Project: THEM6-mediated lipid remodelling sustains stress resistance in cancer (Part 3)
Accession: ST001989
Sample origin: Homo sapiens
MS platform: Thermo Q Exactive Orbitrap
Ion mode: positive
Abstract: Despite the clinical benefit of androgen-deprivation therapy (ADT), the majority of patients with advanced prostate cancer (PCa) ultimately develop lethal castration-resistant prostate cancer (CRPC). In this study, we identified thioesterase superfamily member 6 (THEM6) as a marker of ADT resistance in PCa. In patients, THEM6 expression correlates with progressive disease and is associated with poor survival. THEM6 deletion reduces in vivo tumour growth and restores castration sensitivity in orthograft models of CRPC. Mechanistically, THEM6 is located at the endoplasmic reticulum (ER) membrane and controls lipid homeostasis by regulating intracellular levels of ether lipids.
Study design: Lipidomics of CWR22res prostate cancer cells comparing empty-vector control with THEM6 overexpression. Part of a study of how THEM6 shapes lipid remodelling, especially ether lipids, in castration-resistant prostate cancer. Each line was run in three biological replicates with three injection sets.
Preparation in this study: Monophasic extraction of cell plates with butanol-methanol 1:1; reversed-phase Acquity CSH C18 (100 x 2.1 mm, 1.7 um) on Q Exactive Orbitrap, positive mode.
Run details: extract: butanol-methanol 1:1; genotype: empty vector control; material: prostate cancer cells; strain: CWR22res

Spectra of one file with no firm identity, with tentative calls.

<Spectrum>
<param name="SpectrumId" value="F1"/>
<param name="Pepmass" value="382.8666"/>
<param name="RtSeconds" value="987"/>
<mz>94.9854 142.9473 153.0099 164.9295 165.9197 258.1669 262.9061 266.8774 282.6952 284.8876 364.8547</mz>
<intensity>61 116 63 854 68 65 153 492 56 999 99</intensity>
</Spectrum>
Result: Reads as inorganic or metal-containing ion. (p = 0.80)

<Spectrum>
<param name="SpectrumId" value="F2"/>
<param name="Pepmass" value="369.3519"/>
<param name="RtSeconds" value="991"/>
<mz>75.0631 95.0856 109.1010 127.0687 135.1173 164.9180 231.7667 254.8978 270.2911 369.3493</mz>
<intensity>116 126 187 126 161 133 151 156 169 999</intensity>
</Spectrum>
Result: Composition C27H45+; not identified further. A better scan would help confirm this.

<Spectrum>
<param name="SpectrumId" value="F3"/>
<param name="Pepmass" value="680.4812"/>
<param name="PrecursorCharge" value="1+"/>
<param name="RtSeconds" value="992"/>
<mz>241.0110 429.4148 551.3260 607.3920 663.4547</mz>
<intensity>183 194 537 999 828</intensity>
<ann>"" "" "C34H48O4P+" "C38H56O4P+" "C42H64O4P+"</ann>
</Spectrum>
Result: Tentatively Tris(2,4-di-tert-butylphenyl)phosphate, CC(C)(C)c1ccc(OP(=O)(Oc2ccc(C(C)(C)C)cc2C(C)(C)C)Oc2ccc(C(C)(C)C)cc2C(C)(C)C)c(C(C)(C)C)c1 (C42H63O4P, [M+NH4]+). A better scan would help confirm this. (p = 0.68).
Ranked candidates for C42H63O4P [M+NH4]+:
Tris(2,4-di-tert-butylphenyl)phosphate, CC(C)(C)c1ccc(OP(=O)(Oc2ccc(C(C)(C)C)cc2C(C)(C)C)Oc2ccc(C(C)(C)C)cc2C(C)(C)C)c(C(C)(C)C)c1, p=0.68
tris(3,5-ditert-butylphenyl) phosphate, CC(C)(C)c1cc(OP(=O)(Oc2cc(C(C)(C)C)cc(C(C)(C)C)c2)Oc2cc(C(C)(C)C)cc(C(C)(C)C)c2)cc(C(C)(C)C)c1, p=0.03
other, p=0.29

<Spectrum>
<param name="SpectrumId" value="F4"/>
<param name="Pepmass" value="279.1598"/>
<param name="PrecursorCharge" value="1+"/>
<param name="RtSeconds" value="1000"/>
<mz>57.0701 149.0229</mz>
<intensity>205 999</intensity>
<ann>"C4H9+" "C8H5O3+"</ann>
</Spectrum>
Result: Tentatively Dibutyl phthalate, CCCCOC(=O)c1ccccc1C(=O)OCCCC or a related isomer (C16H22O4, [M+H]+). Likely class: Benzene and substituted derivatives. (p = 0.55).
Ranked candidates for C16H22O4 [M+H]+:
Dibutyl phthalate, CCCCOC(=O)c1ccccc1C(=O)OCCCC, p=0.55
Diisobutyl phthalate, CC(C)COC(=O)c1ccccc1C(=O)OCC(C)C, p=0.11
other, p=0.34

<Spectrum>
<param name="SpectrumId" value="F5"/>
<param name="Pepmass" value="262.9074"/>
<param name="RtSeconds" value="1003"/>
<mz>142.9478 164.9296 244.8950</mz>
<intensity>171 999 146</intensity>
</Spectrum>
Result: Reads as inorganic or metal-containing ion. (p = 0.80)

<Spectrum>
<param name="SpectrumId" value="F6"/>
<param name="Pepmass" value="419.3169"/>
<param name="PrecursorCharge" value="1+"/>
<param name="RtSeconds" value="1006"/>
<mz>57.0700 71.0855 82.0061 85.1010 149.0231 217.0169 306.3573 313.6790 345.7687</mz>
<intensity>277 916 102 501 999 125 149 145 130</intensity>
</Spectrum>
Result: Formula candidates: C26H43O4+ 0.29.

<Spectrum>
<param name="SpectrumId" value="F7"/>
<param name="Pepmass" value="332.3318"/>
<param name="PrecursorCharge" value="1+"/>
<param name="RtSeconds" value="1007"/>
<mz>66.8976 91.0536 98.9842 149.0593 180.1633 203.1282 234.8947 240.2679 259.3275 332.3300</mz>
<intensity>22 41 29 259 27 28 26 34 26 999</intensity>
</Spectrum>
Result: Ion formula probably C23H42N+.

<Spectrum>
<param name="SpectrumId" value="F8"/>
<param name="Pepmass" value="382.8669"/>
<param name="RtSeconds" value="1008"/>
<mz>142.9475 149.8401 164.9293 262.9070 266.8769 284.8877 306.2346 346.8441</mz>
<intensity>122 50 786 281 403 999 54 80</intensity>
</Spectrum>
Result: Reads as inorganic or metal-containing ion. (p = 0.80)
